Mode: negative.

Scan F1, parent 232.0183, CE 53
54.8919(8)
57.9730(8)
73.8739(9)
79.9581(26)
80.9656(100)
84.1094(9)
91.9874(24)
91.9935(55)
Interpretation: Reads as inorganic or metal-containing ion. The spectrum may be mixed. Eluted at 147 s.

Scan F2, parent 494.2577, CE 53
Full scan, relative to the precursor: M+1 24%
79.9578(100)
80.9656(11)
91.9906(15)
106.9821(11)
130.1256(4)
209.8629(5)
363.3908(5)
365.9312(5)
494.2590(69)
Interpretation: Ion C26H40NO6S-, likely [M-H]- of C26H41NO6S; structure open. Likely class: Steroids and steroid derivatives. Eluted at 150 s.
Peak formulas, by exact mass: m/z 494.2590 C26H40NO6S- (precursor) | m/z 80.9656 HO3S-
Chance of each structure for C26H41NO6S [M-H]-: CC(=CCC(=O)NCCS(=O)(=O)O)C1CCC2C3C(O)CC4CC(=O)CCC4(C)C3CCC12C: 0.06 | CC(CCC(=O)NCCS(=O)(=O)O)C1CCC2C3C=CC4CC(=O)CCC4(C)C3CC(O)C12C (in silico): 0.04 | something else: 0.90

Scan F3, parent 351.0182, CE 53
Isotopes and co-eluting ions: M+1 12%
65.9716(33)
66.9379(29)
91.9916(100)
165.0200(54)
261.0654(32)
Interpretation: The ion is C15H11O8S-. A better scan would help confirm this. Eluted at 150 s.

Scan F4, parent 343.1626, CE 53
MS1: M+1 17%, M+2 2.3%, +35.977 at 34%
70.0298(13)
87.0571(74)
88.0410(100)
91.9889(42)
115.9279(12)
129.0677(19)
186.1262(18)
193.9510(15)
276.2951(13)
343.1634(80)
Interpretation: [M-H]- of C14H24N4O6; a weak lead is CC(=O)NC(C)C(=O)NC(C)C(=O)NC(C)C(=O)NC(C)C(=O)O or something close to it. Eluted at 150 s.
Peak formulas, by exact mass: m/z 343.1634 C14H23N4O6- (precursor) | m/z 129.0677 C5H9N2O2- | m/z 88.0410 C3H6NO2- | m/z 87.0571 C3H7N2O- | m/z 70.0298 C3H4NO-
Chance of each structure for C14H24N4O6 [M-H]-: CC(=O)NC(C)C(=O)NC(C)C(=O)NC(C)C(=O)NC(C)C(=O)O: 0.65 | something else: 0.35

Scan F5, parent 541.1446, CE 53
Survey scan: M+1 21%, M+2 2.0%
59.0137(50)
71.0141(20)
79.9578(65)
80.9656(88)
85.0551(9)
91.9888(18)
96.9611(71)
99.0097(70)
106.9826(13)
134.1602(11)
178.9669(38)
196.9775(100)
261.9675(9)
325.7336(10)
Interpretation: Low-mass fragments fit 71.0141 C3H3O2-, 59.0137 C2H3O2-. Eluted at 150 s.

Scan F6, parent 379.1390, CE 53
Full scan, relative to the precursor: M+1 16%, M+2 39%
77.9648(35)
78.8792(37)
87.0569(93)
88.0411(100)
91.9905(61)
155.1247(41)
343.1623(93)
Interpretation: [M+Cl]- of C14H24N4O6; a weak lead is CC(=O)NC(C)C(=O)NC(C)C(=O)NC(C)C(=O)NC(C)C(=O)O or something close to it. Another ion of the same compound would help confirm this. Eluted at 151 s.
Peak formulas, by exact mass: m/z 343.1623 C14H23N4O6- (HCl lost) | m/z 91.9905 C2H3ClNO- | m/z 88.0411 C3H6NO2- | m/z 87.0569 C3H7N2O-

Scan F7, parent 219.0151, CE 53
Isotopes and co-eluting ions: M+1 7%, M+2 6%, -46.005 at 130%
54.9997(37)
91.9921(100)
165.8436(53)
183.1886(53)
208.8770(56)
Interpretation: Tentative composition C8H9O5S-. What was isolated is the M+2 isotope of that ion. Eluted at 151 s.

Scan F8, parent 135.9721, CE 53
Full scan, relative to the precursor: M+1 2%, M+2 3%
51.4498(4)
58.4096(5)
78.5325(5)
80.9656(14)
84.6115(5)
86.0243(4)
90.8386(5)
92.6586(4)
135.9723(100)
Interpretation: Reads as inorganic or metal-containing ion. A better scan would help confirm this. Eluted at 153 s.

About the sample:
Acquired on: Thermo Q Exactive Orbitrap
Preparation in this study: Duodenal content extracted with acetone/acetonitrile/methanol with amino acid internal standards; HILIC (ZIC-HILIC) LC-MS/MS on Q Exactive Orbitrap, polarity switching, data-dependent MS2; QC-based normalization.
Sample metadata: run type: pooled QC; treatment group: Quality Control; chromatography: HILIC; Merck SeQuant ZIC-HILIC (150 x 2.1 mm, 5 µm); sample source: Quality Control; material: Duodenum
Study: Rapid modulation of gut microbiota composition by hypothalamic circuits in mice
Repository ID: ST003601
